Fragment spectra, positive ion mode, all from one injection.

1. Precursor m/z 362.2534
57.0705: 179 C4H9+, 67.0548: 146 C5H7+, 69.0341: 204 C4H5O+, 69.0704: 148 C5H9+, 74.0970: 999 C4H12N+, 81.0705: 297 C6H9+, 83.0497: 150 C5H7O+, 93.0702: 281 C7H9+, 95.0859: 331 C7H11+, 99.0446: 148 C5H7O2+, 105.0703: 225 C8H9+, 107.0858: 380 C8H11+, 109.0651: 169 C7H9O+, 109.1016: 270 C8H13+, 119.0858: 341 C9H11+, 121.1014: 222, 123.0805: 169, 131.0854: 153, 133.1012: 228, 135.0807: 172, 137.0961: 256 C9H13O+, 145.1012: 207, 147.0801: 196, 147.1165: 145 C11H15+, 149.0963: 236, 157.1005: 137, 159.1163: 238, 161.0959: 147 C11H13O+, 167.1063: 155 C10H15O2+, 171.1165: 140 C13H15+, 175.1114: 152 C12H15O+, 227.1257: 228, 299.1648: 214, 301.1790: 168, 317.1749: 178, 345.1684: 171
Annotation: Best ion formula, uncertain: C18H36NO6+. Elutes at 7.8 min.

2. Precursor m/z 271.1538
67.0550: 415 C5H7+, 69.0705: 320 C5H9+, 81.0704: 654 C6H9+, 91.0548: 348 C7H7+, 93.0703: 512 C7H9+, 95.0859: 783 C7H11+, 99.0444: 498 C5H7O2+, 105.0701: 442 C8H9+, 107.0857: 423 C8H11+, 109.1013: 600 C8H13+, 119.0856: 657 C9H11+, 131.0855: 577, 133.0649: 336 C9H9O+, 133.1014: 310, 137.0961: 659 C9H13O+, 143.0855: 396 C11H11+, 145.0650: 376 C10H9O+, 145.1012: 455, 147.0806: 480, 149.0962: 639, 157.1014: 467 C12H13+, 159.0807: 304 C11H11O+, 159.1165: 374, 169.1012: 395 C13H13+, 171.0804: 460 C12H11O+, 171.1168: 434 C13H15+, 183.1168: 345, 185.0956: 303 C13H13O+, 185.1329: 395, 187.1116: 300 C13H15O+, 197.1327: 335, 199.1121: 307 C14H15O+, 211.1117: 403, 213.1277: 421, 225.1637: 375, 227.1443: 999
Annotation: Best ion formula, uncertain: C14H23O5+. Elutes at 7.8 min.

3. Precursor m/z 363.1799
55.0549: 146 C4H7+, 57.0706: 162 C4H9+, 69.0340: 227 C4H5O+, 69.0706: 148 C5H9+, 71.0497: 158 C4H7O+, 74.0970: 999, 81.0704: 348 C6H9+, 85.0653: 148 C5H9O+, 91.0550: 138 C7H7+, 93.0702: 287 C7H9+, 95.0494: 195 C6H7O+, 95.0859: 282 C7H11+, 97.0651: 136 C6H9O+, 105.0704: 169 C8H9+, 107.0492: 149 C7H7O+, 107.0857: 369 C8H11+, 109.0649: 171 C7H9O+, 109.1015: 218 C8H13+, 119.0856: 232 C9H11+, 121.0652: 143 C8H9O+, 121.1013: 355, 123.0804: 172, 131.0854: 206, 133.1012: 195, 135.0804: 163, 137.0595: 162 C8H9O2+, 145.1011: 257, 149.0962: 173, 151.0747: 183 C9H11O2+, 159.1165: 167, 173.1323: 155 C13H17+, 175.1113: 141 C12H15O+, 299.1631: 194, 301.1788: 161, 317.1734: 149, 345.1692: 172
Annotation: The ion is C20H27O6+. Elutes at 7.8 min.

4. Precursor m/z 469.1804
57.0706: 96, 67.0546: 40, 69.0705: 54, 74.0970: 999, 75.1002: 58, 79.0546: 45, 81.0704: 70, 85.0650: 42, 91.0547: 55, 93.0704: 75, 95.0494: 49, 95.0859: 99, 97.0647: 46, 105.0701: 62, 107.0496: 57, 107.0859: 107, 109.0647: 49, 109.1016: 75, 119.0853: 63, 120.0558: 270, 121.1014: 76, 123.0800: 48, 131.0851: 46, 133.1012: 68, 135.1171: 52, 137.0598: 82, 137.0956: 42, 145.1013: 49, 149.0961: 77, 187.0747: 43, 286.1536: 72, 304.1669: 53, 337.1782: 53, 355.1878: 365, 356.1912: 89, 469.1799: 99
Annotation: Fragments with one fitting formula: 135.1171 C10H15+, 120.0558 C6H6N3+, 109.1016 C8H13+, 107.0859 C8H11+, 107.0496 C7H7O+, 105.0701 C8H9+, 95.0859 C7H11+, 93.0704 C7H9+, 91.0547 C7H7+, 81.0704 C6H9+, 74.0970 C4H12N+, 69.0705 C5H9+. Formula: undetermined. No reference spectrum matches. Elutes at 7.8 min.

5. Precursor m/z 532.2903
57.0705: 90 C4H9+, 74.0970: 999 C4H12N+, 75.1004: 44, 81.0703: 55 C6H9+, 93.0703: 61 C7H9+, 95.0495: 44 C6H7O+, 95.0859: 49 C7H11+, 107.0857: 69 C8H11+, 109.1014: 48 C8H13+, 119.0857: 44 C9H11+, 120.0558: 65, 121.1012: 60, 133.1012: 54, 137.0597: 304 C8H9O2+, 137.0963: 43 C9H13O+, 145.1012: 37, 147.0800: 44, 149.0960: 59, 151.0389: 156 C8H7O3+, 151.0755: 78 C9H11O2+, 163.0752: 66 C10H11O2+, 172.1327: 52 C9H18NO2+, 175.0754: 75 C11H11O2+, 185.1149: 80, 187.0749: 44 C12H11O2+, 189.0907: 50 C12H13O2+, 203.1057: 47, 247.0755: 60 C17H11O2+, 263.1056: 94, 277.1420: 56, 279.1016: 169 C18H15O3+, 280.1049: 39, 291.1008: 81, 309.1111: 123, 341.1377: 156, 342.1415: 43
Annotation: Best ion formula, uncertain: C29H42NO8+. Elutes at 7.8 min.

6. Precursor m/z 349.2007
69.0705: 321 C5H9+, 71.0498: 277 C4H7O+, 74.0970: 999, 81.0704: 724 C6H9+, 93.0703: 567 C7H9+, 95.0496: 311 C6H7O+, 95.0859: 657 C7H11+, 97.0652: 422 C6H9O+, 105.0702: 458 C8H9+, 107.0495: 319 C7H7O+, 107.0858: 846 C8H11+, 109.0651: 396 C7H9O+, 109.1015: 614 C8H13+, 119.0858: 522 C9H11+, 121.1013: 652, 123.0806: 353, 131.0861: 284, 133.1013: 480, 135.0803: 426, 137.0594: 333 C8H9O2+, 137.0961: 510 C9H13O+, 145.1013: 409, 147.0803: 319, 147.1168: 330 C11H15+, 149.0960: 528, 159.1170: 517, 161.0961: 308 C11H13O+, 167.1066: 319 C10H15O2+, 171.1164: 433 C13H15+, 173.1328: 341 C13H17+, 257.1895: 329, 267.1739: 453, 285.1843: 596, 303.1941: 396, 331.1899: 535, 349.2001: 607 C20H29O5+ (precursor)
Annotation: C20H29O5+; most likely C20H28O5 as [M+H]+. No structure assigned. Elutes at 7.8 min.

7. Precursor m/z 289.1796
69.0705: 146 C5H9+, 71.0498: 163 C4H7O+, 81.0704: 263 C6H9+, 91.0546: 152 C7H7+, 93.0703: 222 C7H9+, 95.0859: 241 C7H11+, 97.1015: 193 C7H13+, 105.0700: 184 C8H9+, 107.0858: 207 C8H11+, 119.0854: 175 C9H11+, 121.0649: 301 C8H9O+, 121.1013: 187, 123.0442: 221 C7H7O2+, 123.0805: 179, 133.1011: 192, 135.0802: 176, 145.1012: 190, 147.0803: 507, 147.1167: 149 C11H15+, 149.0961: 260, 157.1012: 131 C12H13+, 159.1169: 173, 161.0597: 236 C10H9O2+, 161.0961: 295 C11H13O+, 173.0961: 256 C12H13O+, 175.1116: 217 C12H15O+, 185.1326: 153 C14H17+, 187.1120: 159 C13H15O+, 199.1474: 137, 225.1637: 178 C17H21+, 227.1428: 272 C16H19O+, 243.1381: 146 C16H19O2+, 243.1739: 665 C17H23O+, 244.1769: 138, 245.1536: 280 C16H21O2+, 289.1793: 999 C18H25O3+ (precursor)
Annotation: C18H25O3+; most likely C18H24O3 as [M+H]+. No structure assigned. Elutes at 7.8 min.

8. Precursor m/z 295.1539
55.0550: 131 C4H7+, 67.0548: 121 C5H7+, 69.0705: 195 C5H9+, 81.0704: 271 C6H9+, 93.0703: 244 C7H9+, 95.0859: 212 C7H11+, 105.0701: 109 C8H9+, 107.0494: 239 C7H7O+, 107.0858: 279 C8H11+, 109.0652: 116 C7H9O+, 109.1015: 149 C8H13+, 119.0858: 159 C9H11+, 121.1012: 173, 131.0854: 160, 133.0644: 112 C9H9O+, 133.1009: 109, 135.0805: 168, 137.0594: 209 C8H9O2+, 145.1011: 395, 151.0389: 999 C8H7O3+, 152.0428: 113, 157.1010: 204 C12H13+, 169.1012: 134 C13H13+, 171.1168: 132 C13H15+, 181.1008: 165 C14H13+, 195.1171: 315 C15H15+, 209.1324: 453, 231.1378: 158 C15H19O2+, 236.1252: 118, 236.1553: 110, 237.0203: 180, 237.1285: 115, 251.1793: 668, 255.0309: 291, 273.0413: 514, 282.1606: 116
Annotation: Best ion formula, uncertain: C16H23O5+. Elutes at 7.8 min.

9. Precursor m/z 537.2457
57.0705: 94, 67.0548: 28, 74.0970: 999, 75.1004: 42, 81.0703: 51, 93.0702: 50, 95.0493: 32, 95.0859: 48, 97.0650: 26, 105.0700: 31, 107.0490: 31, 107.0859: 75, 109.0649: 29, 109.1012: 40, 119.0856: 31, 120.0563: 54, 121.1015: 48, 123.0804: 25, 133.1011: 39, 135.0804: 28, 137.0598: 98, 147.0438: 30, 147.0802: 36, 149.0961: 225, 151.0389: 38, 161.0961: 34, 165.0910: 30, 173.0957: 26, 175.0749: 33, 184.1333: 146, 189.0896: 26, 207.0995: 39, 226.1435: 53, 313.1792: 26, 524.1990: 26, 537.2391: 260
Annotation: Best ion formula, uncertain: C29H38NaO8+. Some main peaks are unassigned, so the spectrum may be mixed. Elutes at 7.9 min.

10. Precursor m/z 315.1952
81.0703: 106 C6H9+, 93.0702: 110 C7H9+, 95.0859: 159 C7H11+, 105.0702: 81 C8H9+, 107.0858: 149 C8H11+, 109.1015: 114 C8H13+, 119.0856: 98 C9H11+, 121.1011: 115, 131.0855: 101, 133.1012: 110, 145.1011: 165, 147.0803: 380, 147.1166: 105 C11H15+, 149.0961: 135, 157.1011: 83 C12H13+, 159.1167: 91, 161.0959: 283 C11H13O+, 163.1116: 104 C11H15O+, 171.0802: 98 C12H11O+, 171.1167: 88 C13H15+, 173.0959: 84 C12H13O+, 187.1116: 493 C13H15O+, 188.1148: 82, 199.1118: 96 C14H15O+, 201.0910: 80 C13H13O2+, 209.1322: 101 C16H17+, 213.1271: 141 C15H17O+, 227.1427: 118 C16H19O+, 241.1945: 100, 251.1791: 145 C19H23+, 254.1659: 84, 269.1893: 475, 270.1931: 112, 287.1996: 166, 297.1845: 89, 315.1949: 999 C20H27O3+ (precursor)
Annotation: C20H27O3+; most likely C20H26O3 as [M+H]+. No structure assigned. Likely class: Prenol lipids. Elutes at 7.9 min.

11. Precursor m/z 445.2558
57.0705: 118 C4H9+, 69.0705: 86 C5H9+, 74.0970: 999, 81.0704: 118 C6H9+, 93.0702: 121 C7H9+, 95.0495: 67 C6H7O+, 95.0857: 107 C7H11+, 107.0495: 162 C7H7O+, 107.0859: 136 C8H11+, 109.0650: 67 C7H9O+, 109.1015: 117 C8H13+, 119.0855: 87 C9H11+, 120.0558: 130, 121.1011: 113, 125.0960: 93 C8H13O+, 131.0855: 73, 133.1010: 116, 135.0804: 65, 137.0595: 139 C8H9O2+, 145.1010: 69, 147.0804: 126, 147.1166: 67 C11H15+, 149.0956: 91, 151.1117: 68 C10H15O+, 161.0961: 67 C11H13O+, 179.1066: 70 C11H15O2+, 187.1117: 75 C13H15O+, 215.1427: 69 C15H19O+, 216.9342: 146, 267.1747: 65, 269.1893: 137, 287.1994: 219 C17H28NaO2+, 315.1946: 108 C18H28NaO3+, 331.1877: 181 C18H28NaO4+, 333.2055: 244 C18H30NaO4+, 445.2590: 483 C24H38NaO6+ (precursor)
Annotation: Best ion formula, uncertain: C24H38NaO6+. Elutes at 7.9 min.

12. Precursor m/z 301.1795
67.0548: 128 C5H7+, 79.0547: 136 C6H7+, 81.0704: 210 C6H9+, 93.0703: 227 C7H9+, 95.0859: 267 C7H11+, 105.0702: 180 C8H9+, 107.0857: 248 C8H11+, 109.1014: 275 C8H13+, 119.0857: 196 C9H11+, 120.0557: 999, 121.1013: 293, 131.0854: 215, 133.1012: 221, 135.0804: 153, 137.0961: 140 C9H13O+, 145.1009: 197, 147.0802: 179, 147.1165: 152 C11H15+, 149.0961: 191, 157.1013: 145 C12H13+, 159.0804: 143 C11H11O+, 159.1168: 149, 161.0594: 123 C10H9O2+, 161.0959: 167 C11H13O+, 171.1164: 155 C13H15+, 173.1322: 139 C13H17+, 185.1326: 120 C14H17+, 187.1118: 215 C13H15O+, 197.1322: 142 C15H17+, 199.1114: 133 C14H15O+, 213.1274: 128 C15H17O+, 255.1741: 188 C18H23O+, 257.1533: 115 C17H21O2+, 257.1898: 212 C18H25O+, 286.1543: 257, 301.1792: 356 C19H25O3+ (precursor)
Annotation: The ion is C19H25O3+. Elutes at 7.9 min.

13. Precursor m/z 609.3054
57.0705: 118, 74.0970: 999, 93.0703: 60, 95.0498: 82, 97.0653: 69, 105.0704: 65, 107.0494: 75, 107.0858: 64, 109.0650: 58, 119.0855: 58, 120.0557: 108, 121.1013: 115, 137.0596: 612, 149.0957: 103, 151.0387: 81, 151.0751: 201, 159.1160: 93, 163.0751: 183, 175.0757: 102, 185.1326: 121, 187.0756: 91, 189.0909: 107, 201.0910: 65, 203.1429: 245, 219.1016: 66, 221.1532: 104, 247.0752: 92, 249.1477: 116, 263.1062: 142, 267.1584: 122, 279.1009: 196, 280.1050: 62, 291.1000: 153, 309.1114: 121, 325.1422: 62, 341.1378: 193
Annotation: Fragments with one fitting formula: 120.0557 C6H6N3+, 119.0855 C9H11+, 109.0650 C7H9O+, 107.0858 C8H11+, 107.0494 C7H7O+, 105.0704 C8H9+, 97.0653 C6H9O+, 95.0498 C6H7O+, 93.0703 C7H9+, 74.0970 C4H12N+, 57.0705 C4H9+. Formula: undetermined. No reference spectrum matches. Elutes at 7.9 min.

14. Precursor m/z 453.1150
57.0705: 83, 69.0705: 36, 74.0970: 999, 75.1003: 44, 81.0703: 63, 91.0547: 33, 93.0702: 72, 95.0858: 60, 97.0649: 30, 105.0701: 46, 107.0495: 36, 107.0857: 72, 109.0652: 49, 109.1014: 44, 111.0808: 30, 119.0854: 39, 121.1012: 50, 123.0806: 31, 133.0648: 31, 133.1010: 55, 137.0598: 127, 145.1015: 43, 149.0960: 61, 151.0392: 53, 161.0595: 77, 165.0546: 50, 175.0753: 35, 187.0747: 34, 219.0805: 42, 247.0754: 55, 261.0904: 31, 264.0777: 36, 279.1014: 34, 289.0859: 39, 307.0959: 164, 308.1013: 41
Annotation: Fragments with one fitting formula: 107.0857 C8H11+, 95.0858 C7H11+, 93.0702 C7H9+, 81.0703 C6H9+, 74.0970 C4H12N+. Formula: undetermined. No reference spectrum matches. Elutes at 7.9 min.

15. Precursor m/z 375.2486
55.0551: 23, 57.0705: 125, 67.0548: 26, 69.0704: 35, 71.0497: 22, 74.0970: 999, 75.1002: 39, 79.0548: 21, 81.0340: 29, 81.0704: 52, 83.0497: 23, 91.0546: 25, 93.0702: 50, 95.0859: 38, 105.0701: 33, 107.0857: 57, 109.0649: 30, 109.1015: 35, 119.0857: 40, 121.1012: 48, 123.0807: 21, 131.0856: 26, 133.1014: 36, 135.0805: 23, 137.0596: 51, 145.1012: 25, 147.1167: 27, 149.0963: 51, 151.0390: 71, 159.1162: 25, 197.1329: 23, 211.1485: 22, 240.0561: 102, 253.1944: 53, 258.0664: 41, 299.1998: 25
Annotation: Fragments with one fitting formula: 151.0390 C8H7O3+, 107.0857 C8H11+, 81.0704 C6H9+, 74.0970 C4H12N+. Ranked ion formulas (unconfirmed): C18H35N2O6+, score 0.32. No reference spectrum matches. Elutes at 7.9 min.

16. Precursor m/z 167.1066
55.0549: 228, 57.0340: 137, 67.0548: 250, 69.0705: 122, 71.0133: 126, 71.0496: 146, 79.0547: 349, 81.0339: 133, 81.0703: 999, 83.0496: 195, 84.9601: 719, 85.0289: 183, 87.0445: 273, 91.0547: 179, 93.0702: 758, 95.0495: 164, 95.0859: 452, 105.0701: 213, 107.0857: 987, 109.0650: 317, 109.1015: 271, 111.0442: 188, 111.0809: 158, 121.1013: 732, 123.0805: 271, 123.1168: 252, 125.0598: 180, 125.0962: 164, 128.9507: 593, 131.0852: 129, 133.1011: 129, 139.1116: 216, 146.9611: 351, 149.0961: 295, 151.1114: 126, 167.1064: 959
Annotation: Losses from the precursor: CO to 139.1116, CO2 to 123.1168, C4H8 to 111.0442, C2H4O2 to 107.0857. Fragments with one fitting formula: 139.1116 C9H15O+, 125.0962 C8H13O+, 125.0598 C7H9O2+, 123.1168 C9H15+, 111.0809 C7H11O+, 111.0442 C6H7O2+, 109.1015 C8H13+, 109.0650 C7H9O+, 107.0857 C8H11+, 105.0701 C8H9+, 95.0859 C7H11+, 95.0495 C6H7O+, 93.0702 C7H9+, 91.0547 C7H7+, 87.0445 C4H7O2+, 85.0289 C4H5O2+, 83.0496 C5H7O+, 81.0703 C6H9+, 81.0339 C5H5O+, 79.0547 C6H7+, 71.0496 C4H7O+, 71.0133 C3H3O2+, 69.0705 C5H9+, 67.0548 C5H7+, 57.0340 C3H5O+. Commonly read as 91.0547 (benzyl or tropylium), though other structures fit. Formula: undetermined. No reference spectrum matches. Elutes at 7.9 min.

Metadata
Source given for the study: environmental samples
Acquired on: Q Exactive HF
Preparation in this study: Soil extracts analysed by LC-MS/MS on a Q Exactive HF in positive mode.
Setting: forest
Material: forest soil
Method: positive mode LC-MS/MS, Q Exactive HF
Data set: Tuebingen Forest Soil Meta-Metabolome
